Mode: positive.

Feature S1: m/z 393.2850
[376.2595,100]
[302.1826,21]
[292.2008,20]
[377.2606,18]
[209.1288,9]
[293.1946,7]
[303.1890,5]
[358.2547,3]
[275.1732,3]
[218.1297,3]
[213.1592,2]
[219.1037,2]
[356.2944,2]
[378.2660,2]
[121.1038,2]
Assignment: Neutral losses: NH3 to 376.2595. Fragments: 376.2595 C21H34N3O3+, 292.2008 C16H26N3O2+, 209.1288 C11H17N2O2+. Tentatively CC(C)(C)C(=O)Nc1cc(NC(=O)C(C)(C)C)cc(NC(=O)C(C)(C)C)c1 (C21H33N3O3, [M+NH4]+). Class: Benzene and substituted derivatives. (p = 0.65). Observed at 330 s.
Structure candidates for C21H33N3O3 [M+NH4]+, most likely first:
0.65 CC(C)(C)C(=O)Nc1cc(NC(=O)C(C)(C)C)cc(NC(=O)C(C)(C)C)c1
0.05 N-[3,5-bis(2-methylbutanoylamino)phenyl]-2-methylbutanamide, CCC(C)C(=O)Nc1cc(NC(=O)C(C)CC)cc(NC(=O)C(C)CC)c1
0.30 something else

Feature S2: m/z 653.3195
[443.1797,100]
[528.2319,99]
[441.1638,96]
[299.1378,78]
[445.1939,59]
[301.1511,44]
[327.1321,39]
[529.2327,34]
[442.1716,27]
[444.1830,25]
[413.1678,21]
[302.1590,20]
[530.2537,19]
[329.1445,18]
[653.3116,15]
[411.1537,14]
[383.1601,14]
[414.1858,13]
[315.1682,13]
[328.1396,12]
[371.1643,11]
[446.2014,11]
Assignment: Formula candidates: C39H45N2O7+ (100% of fragment height); C34H45N4O9+ (100% of fragment height). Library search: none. Observed at 333 s.

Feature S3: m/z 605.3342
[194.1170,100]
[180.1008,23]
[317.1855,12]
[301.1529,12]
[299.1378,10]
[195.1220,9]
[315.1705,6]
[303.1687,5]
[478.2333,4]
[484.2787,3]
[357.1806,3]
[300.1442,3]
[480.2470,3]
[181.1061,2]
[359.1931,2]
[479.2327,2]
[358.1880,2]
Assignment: Ion C34H45N4O6+, likely [M+H]+ of C34H44N4O6; structure open. Class: Tetrapyrroles and derivatives. (p = 0.80). Observed at 334 s.

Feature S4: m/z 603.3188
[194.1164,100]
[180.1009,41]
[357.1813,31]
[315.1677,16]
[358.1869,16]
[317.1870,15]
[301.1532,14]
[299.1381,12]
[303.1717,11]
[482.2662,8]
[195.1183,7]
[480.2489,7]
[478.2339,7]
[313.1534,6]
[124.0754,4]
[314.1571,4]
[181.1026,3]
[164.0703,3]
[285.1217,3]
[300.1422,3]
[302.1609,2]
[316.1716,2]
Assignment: Fragment formulas: 194.1164 C11H16NO2+, 180.1009 C10H14NO2+. Ion C34H43N4O6+, likely [M+H]+ of C34H42N4O6; structure open. Class: Tetrapyrroles and derivatives. (p = 0.86). Observed at 336 s.
Structure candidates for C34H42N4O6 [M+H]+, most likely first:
0.06 C=CC1=C(C)C(Cc2[nH]c(Cc3[nH]c(CC4NC(=O)C(C)=C4C=C)c(C)c3CCC(=O)O)c(CCC(=O)OC)c2C)NC1=O (in silico)
0.05 C=CC1=C(C)C(Cc2[nH]c(Cc3[nH]c(CC4NC(=O)C(C)=C4C=C)c(C)c3CCC(=O)OC)c(CCC(=O)O)c2C)NC1=O (in silico)
0.03 C=CC1=C(C)C(Cc2[nH]c(Cc3[nH]c(CC4NC(=O)C(C=C)=C4C)c(C)c3CCC(=O)OC)c(CCC(=O)O)c2C)NC1=O (in silico)
0.86 something else

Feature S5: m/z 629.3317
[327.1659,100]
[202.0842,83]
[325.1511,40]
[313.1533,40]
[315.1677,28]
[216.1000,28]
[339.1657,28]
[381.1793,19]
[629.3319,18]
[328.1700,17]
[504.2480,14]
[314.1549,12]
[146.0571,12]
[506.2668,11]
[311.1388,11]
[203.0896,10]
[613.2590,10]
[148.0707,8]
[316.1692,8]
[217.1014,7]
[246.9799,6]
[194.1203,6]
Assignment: Ion C34H46N4NaO6+, likely [M+Na]+ of C34H46N4O6; structure open. (p = 0.74). Observed at 338 s.
Structure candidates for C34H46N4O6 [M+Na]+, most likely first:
0.15 CCC1=C(C)C(C(C)c2[nH]c(Cc3[nH]c(CC4NC(=O)C(C)=C4CC)c(C)c3CCC(=O)O)c(CCC(=O)O)c2C)NC1=O
0.85 something else

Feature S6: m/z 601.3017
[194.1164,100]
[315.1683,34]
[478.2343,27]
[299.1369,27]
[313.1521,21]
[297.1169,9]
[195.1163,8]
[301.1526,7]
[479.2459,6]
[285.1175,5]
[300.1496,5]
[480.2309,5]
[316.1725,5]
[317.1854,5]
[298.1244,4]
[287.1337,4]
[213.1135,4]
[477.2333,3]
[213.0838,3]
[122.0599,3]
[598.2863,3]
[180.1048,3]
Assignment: Peaks explained: 297.1169 C12H17N4O5+, 195.1163 C15H15+, 194.1164 C11H16NO2+. Ion C34H41N4O6+, likely [M+H]+ of C34H40N4O6; structure open. (p = 0.89). Observed at 340 s.

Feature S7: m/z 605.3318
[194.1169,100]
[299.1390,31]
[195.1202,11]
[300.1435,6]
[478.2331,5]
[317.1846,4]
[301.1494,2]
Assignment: Ion C34H45N4O6+, likely [M+H]+ of C34H44N4O6; structure open. Class: Tetrapyrroles and derivatives. This scan alone may not settle the call. (p = 0.88). Observed at 354 s.

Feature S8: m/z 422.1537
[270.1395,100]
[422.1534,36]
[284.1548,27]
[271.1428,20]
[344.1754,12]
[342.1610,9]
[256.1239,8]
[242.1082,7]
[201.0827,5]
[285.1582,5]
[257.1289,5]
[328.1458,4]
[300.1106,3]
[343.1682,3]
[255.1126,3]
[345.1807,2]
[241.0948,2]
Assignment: [M+H]+ of C20H24FN3O4S; a weak lead is CC(C)c1nc(N(C)S(C)(=O)=O)nc(-c2ccc(F)cc2)c1C=CC1OCCO1 or something close to it. (p = 0.52). Observed at 356 s.

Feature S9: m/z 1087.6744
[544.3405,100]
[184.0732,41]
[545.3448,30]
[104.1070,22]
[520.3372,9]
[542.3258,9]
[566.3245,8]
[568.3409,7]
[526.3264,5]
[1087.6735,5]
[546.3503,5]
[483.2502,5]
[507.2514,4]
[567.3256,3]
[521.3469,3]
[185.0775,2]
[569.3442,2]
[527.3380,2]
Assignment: Main product ions: 184.0732 C5H15NO4P+, 104.1070 C5H14NO+. Composition C56H101N2O14P2+; not identified further. Some main peaks are unassigned, so the spectrum may be mixed. Observed at 382 s.

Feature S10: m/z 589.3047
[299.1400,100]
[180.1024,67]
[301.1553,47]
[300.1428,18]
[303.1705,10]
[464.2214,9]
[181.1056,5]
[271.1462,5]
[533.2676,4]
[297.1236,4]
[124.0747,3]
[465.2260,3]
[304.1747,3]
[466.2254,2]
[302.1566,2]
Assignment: Fragment formulas: 533.2676 C31H37N2O6+, 180.1024 C10H14NO2+. [M+H]+ of C33H40N4O6; a weak lead is C=CC1=C(C)C(Cc2[nH]c(Cc3[nH]c(C=C4NC(=O)C(C)=C4CC)c(C)c3CCC(=O)O)c(CCC(=O)O)c2C)NC1=O or something close to it. Class: Tetrapyrroles and derivatives. (p = 0.51). Observed at 392 s.

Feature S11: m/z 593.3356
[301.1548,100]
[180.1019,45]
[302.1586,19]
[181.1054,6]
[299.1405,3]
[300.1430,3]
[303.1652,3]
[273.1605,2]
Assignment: Composition C33H45N4O6+; not identified further. Class: Tetrapyrroles and derivatives. This scan alone may not settle the call. (p = 0.96). Observed at 393 s.

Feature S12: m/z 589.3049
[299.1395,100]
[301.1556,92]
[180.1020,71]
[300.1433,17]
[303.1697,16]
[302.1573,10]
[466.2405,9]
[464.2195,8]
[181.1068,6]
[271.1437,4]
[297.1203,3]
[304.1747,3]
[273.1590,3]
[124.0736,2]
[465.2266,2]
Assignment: Fragment formulas: 466.2405 C31H32NO3+, 303.1697 C17H23N2O3+, 271.1437 C16H19N2O2+, 180.1020 C10H14NO2+. [M+H]+ of C33H40N4O6; a weak lead is C=CC1=C(C)C(Cc2[nH]c(Cc3[nH]c(C=C4NC(=O)C(C)=C4CC)c(C)c3CCC(=O)O)c(CCC(=O)O)c2C)NC1=O or something close to it. Class: Tetrapyrroles and derivatives. (p = 0.51). Observed at 393 s.

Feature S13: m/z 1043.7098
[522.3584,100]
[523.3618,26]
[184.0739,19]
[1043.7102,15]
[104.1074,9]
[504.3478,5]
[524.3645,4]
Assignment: Composition C52H105N2O14P2+; not identified further. Some main peaks are unassigned, so the spectrum may be mixed. Observed at 404 s.

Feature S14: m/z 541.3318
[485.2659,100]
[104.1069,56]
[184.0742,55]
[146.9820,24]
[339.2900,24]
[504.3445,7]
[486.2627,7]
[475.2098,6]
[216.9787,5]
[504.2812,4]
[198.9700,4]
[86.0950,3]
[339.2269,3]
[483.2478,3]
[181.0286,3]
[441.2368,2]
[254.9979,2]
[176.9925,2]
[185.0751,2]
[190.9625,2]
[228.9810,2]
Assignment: Neutral losses: C4H8 to 485.2659. By mass alone: 104.1069 C5H14NO+. Commonly read as 104.1069 (choline), though other structures fit. No confident formula. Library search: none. Observed at 406 s.

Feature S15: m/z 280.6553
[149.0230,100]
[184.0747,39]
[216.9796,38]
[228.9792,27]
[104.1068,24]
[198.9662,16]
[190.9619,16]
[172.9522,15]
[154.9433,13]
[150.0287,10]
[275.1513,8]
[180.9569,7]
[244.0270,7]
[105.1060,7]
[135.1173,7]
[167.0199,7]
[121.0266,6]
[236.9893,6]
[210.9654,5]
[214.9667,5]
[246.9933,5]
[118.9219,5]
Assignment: No confident formula. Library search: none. Observed at 408 s.

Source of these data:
Organism or sample type: Homo sapiens
Mass spectrometer: maXis
Material: plasma
Study: S aureus infection biomarkers
